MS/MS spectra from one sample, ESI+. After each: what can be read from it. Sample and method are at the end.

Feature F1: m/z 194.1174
strong (>30%): 135.0439 [C8H7O2+ loss of C3H9N] 194.1171 [C11H16NO2+ (precursor)]
medium (5-30%): 58.0655 [C3H8N+]
weak (<5%): 107.0488 [C7H7O+ loss of C4H9NO] 136.0475
Result: Tentatively (4-carboxyphenyl)methyl-trimethylazanium, C[N+](C)(C)Cc1ccc(C(=O)O)cc1 or a related isomer (C11H16NO2, [M]+). Confidence 0.52. Eluted at 7.2 min.
Chance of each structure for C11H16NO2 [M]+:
  (4-carboxyphenyl)methyl-trimethylazanium, C[N+](C)(C)Cc1ccc(C(=O)O)cc1 (0.35)
  (3-carboxyphenyl)methyl-trimethylazanium, C[N+](C)(C)Cc1cccc(C(=O)O)c1 (0.06)
  not listed (0.59)

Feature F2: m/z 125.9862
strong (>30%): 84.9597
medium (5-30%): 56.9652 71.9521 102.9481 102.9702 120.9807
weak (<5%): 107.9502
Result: Reads as calcium adduct ion (CaC3H4NO2+). Confidence 0.65. Eluted at 7.2 min.

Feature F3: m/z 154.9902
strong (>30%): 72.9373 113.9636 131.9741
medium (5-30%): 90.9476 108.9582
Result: Reads as inorganic or metal-containing ion. Confidence 0.80. Eluted at 7.3 min.

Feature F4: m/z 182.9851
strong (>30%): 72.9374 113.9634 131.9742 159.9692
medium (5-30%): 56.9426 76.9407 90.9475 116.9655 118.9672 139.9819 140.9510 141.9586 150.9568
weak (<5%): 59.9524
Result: Reads as inorganic or metal-containing ion. Confidence 0.80. Eluted at 7.3 min.

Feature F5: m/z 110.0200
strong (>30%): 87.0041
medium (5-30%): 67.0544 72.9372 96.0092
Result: Reads as magnesium adduct ion (MgC2H4N3O+). This scan alone may not settle the call. Confidence 0.90. Eluted at 7.4 min.

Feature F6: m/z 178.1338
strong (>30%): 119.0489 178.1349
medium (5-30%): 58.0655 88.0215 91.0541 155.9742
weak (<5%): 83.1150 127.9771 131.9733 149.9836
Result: Ion formula probably C10H16N3+. The call may need more than this one scan. Eluted at 7.4 min.

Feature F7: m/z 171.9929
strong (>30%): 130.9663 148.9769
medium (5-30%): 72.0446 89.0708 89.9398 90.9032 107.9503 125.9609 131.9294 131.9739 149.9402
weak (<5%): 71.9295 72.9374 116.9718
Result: Reads as inorganic or metal-containing ion. Confidence 0.80. Eluted at 7.5 min.

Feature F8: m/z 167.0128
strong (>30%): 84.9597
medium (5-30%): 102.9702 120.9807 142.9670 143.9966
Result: Reads as inorganic or metal-containing ion. Confidence 0.80. Eluted at 7.6 min.

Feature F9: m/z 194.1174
strong (>30%): 135.0439 [C8H7O2+ loss of C3H9N] 194.1173 [C11H16NO2+ (precursor)]
medium (5-30%): 58.0656 [C3H8N+]
weak (<5%): 71.9520 107.0490 [C7H7O+ loss of C4H9NO]
Result: Tentatively (4-carboxyphenyl)methyl-trimethylazanium, C[N+](C)(C)Cc1ccc(C(=O)O)cc1 or a related isomer (C11H16NO2, [M]+). Confidence 0.52. Eluted at 7.7 min.
Chance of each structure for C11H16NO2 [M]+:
  (4-carboxyphenyl)methyl-trimethylazanium, C[N+](C)(C)Cc1ccc(C(=O)O)cc1 (0.35)
  (3-carboxyphenyl)methyl-trimethylazanium, C[N+](C)(C)Cc1cccc(C(=O)O)c1 (0.06)
  not listed (0.59)

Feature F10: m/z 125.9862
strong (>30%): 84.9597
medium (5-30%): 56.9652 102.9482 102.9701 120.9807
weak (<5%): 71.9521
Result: Reads as calcium adduct ion (CaC3H4NO2+). Confidence 0.65. Eluted at 7.7 min.

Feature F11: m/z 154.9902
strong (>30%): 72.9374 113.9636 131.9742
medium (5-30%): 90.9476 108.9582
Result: Reads as inorganic or metal-containing ion. Confidence 0.80. Eluted at 7.8 min.

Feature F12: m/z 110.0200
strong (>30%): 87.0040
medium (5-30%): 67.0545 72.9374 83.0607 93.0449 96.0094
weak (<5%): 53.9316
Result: Reads as magnesium adduct ion (MgC2H4N3O+). This scan alone may not settle the call. Confidence 0.90. Eluted at 7.9 min.

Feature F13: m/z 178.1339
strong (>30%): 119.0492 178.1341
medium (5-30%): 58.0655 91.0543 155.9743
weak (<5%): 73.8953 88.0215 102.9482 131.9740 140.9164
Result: Ion formula probably C10H16N3+. The call may need more than this one scan. Eluted at 7.9 min.

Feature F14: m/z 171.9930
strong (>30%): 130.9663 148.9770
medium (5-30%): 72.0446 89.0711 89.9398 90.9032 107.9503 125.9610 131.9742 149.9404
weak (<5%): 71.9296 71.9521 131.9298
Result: Reads as inorganic or metal-containing ion. Confidence 0.80. Eluted at 8.0 min.

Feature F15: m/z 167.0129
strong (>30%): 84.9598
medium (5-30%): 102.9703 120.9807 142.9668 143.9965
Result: Reads as inorganic or metal-containing ion. Confidence 0.80. Eluted at 8.1 min.

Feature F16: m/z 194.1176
strong (>30%): 135.0440 [C8H7O2+ loss of C3H9N] 194.1174 [C11H16NO2+ (precursor)]
medium (5-30%): 58.0656 [C3H8N+]
weak (<5%): 71.9521 107.0491 [C7H7O+ loss of C4H9NO] 136.0476
Result: Tentatively (4-carboxyphenyl)methyl-trimethylazanium, C[N+](C)(C)Cc1ccc(C(=O)O)cc1 or a related isomer (C11H16NO2, [M]+). Confidence 0.52. Eluted at 8.2 min.
Chance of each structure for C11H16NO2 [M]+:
  (4-carboxyphenyl)methyl-trimethylazanium, C[N+](C)(C)Cc1ccc(C(=O)O)cc1 (0.35)
  (3-carboxyphenyl)methyl-trimethylazanium, C[N+](C)(C)Cc1cccc(C(=O)O)c1 (0.06)
  not listed (0.59)

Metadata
Acquired on: Q Exactive
Study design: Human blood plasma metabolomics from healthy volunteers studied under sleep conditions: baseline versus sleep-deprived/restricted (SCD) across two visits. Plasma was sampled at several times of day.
Sample metadata: run type: blank; method: C18 positive mode Q Exactive
Title: ONR Primary - Human-Plasma
